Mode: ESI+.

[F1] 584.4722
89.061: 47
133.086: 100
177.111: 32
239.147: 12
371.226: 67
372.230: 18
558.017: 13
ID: C30H66NO9+; most likely C30H62O9 as [M+NH4]+. No structure assigned. A better scan would help confirm this. tR 509 s.
Ranked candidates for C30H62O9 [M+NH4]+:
- CCCCCCCCCCCCCCOCCOCCOCCOCCOCCOCCOCCOCCO, p=25%
- CCCCCCCCCCCCC(C)OCCOCCOCCOCCOCCOCCOCCOCCO (in silico), p=4%
- something else, p=71%
Fragment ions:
- 133.086: C6H13O3+
- 89.061: C4H9O2+

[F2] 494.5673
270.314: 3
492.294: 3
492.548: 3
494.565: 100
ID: Best ion formula, uncertain: C34H72N+. tR 528 s.

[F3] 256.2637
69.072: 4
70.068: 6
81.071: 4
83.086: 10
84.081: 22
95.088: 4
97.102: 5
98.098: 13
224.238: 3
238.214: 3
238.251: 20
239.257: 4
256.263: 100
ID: The ion is C16H34NO+. A better scan would help confirm this. tR 556 s.

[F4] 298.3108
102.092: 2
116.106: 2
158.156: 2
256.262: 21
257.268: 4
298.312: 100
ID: The ion is C19H40NO+. A better scan would help confirm this. tR 556 s.

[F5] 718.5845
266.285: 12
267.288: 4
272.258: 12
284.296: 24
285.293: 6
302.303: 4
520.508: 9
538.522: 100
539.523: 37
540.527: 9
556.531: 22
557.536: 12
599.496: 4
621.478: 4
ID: Probably HexCer 34:0;O3, C40H79NO9, as [M+H]+. tR 631 s.
Fragment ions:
- 556.531: C34H70NO4+
- 538.522: C34H68NO3+
- 520.508: C34H66NO2+
- 284.296: C18H38NO+
- 272.258: C16H34NO2+
- 266.285: C18H36N+

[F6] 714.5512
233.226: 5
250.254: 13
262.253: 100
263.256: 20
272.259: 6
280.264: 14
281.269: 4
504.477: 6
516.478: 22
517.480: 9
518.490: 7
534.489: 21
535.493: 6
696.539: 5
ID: Tentatively the lipid HexCer 34:2;O3 (C40H75NO9, [M+H]+). tR 597 s.
Fragment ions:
- 534.489: C34H64NO3+
- 516.478: C34H62NO2+
- 504.477: C33H62NO2+
- 280.264: C18H34NO+
- 272.259: C16H34NO2+
- 262.253: C18H32N+
- 250.254: C17H32N+

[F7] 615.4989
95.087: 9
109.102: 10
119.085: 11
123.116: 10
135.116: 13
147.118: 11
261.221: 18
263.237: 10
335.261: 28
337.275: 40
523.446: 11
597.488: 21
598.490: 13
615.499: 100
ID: C39H67O5+; most likely C39H66O5 as [M+H]+. No structure assigned. Class: Glycerolipids. A better scan would help confirm this. tR 630 s.
Fragment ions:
- 615.499: C39H67O5+ precursor
- 597.488: C39H65O4+
- 337.275: C21H37O3+
- 263.237: C18H31O+
- 261.221: C18H29O+
- 147.118: C11H15+
- 135.116: C10H15+
- 109.102: C8H13+
- 95.087: C7H11+

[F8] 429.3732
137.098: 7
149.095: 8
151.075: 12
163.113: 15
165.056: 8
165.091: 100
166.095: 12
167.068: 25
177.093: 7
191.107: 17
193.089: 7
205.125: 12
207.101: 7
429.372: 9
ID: The ion is C29H49O2+. A better scan would help confirm this. tR 642 s.
Fragment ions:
- 429.372: C29H49O2+ precursor
- 191.107: C12H15O2+
- 165.091: C10H13O2+
- 151.075: C9H11O2+

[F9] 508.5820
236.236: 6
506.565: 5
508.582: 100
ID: The ion is C35H74N+. A better scan would help confirm this. tR 647 s.

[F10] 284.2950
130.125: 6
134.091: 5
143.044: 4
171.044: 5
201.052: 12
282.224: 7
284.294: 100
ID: Best ion formula, uncertain: C18H38NO+. A better scan would help confirm this. tR 530 s.

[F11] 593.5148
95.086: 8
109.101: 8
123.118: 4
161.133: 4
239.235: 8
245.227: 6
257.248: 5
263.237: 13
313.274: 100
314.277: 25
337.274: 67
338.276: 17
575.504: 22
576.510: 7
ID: Best ion formula, uncertain: C37H69O5+. tR 638 s.
Fragment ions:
- 575.504: C37H67O4+
- 337.274: C21H37O3+
- 313.274: C19H37O3+
- 263.237: C18H31O+
- 257.248: C16H33O2+
- 245.227: C18H29+
- 161.133: C12H17+
- 109.101: C8H13+
- 95.086: C7H11+

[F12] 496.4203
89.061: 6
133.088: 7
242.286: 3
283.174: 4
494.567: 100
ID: Best ion formula, uncertain: C26H58NO7+. A better scan would help confirm this. Some main peaks are unassigned, so the spectrum may be mixed. tR 513 s.

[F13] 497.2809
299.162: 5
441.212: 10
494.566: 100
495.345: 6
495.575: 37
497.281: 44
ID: The ion is C28H43NaO4P+. Another ion of the same compound would help confirm this. Some main peaks are unassigned, so the spectrum may be mixed. tR 499 s.

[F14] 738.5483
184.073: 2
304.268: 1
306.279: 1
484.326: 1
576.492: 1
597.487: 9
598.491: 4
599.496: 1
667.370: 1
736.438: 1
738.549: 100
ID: Best ion formula, uncertain: C42H77NO7P+. A better scan would help confirm this. tR 607 s.
Fragment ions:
- 738.549: C42H77NO7P+ precursor
- 306.279: C20H36NO+
- 184.073: C9H12O4+•

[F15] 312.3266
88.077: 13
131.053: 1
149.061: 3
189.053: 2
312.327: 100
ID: Best ion formula, uncertain: C20H42NO+. tR 564 s.
Ranked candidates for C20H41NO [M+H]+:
- 4-hexadecylmorpholine, CCCCCCCCCCCCCCCCN1CCOCC1, p=6%
- N-hexadecyl-2-methylpropanamide, CCCCCCCCCCCCCCCCNC(=O)C(C)C, p=4%
- something else, p=90%
Fragment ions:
- 312.327: C20H42NO+ precursor
- 88.077: C4H10NO+

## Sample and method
Source given for the study: food metagenome
Mass spectrometer: maXis
Sample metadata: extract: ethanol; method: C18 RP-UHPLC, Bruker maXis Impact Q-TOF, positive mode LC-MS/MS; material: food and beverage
Study: Global Foodomics dataset 3500
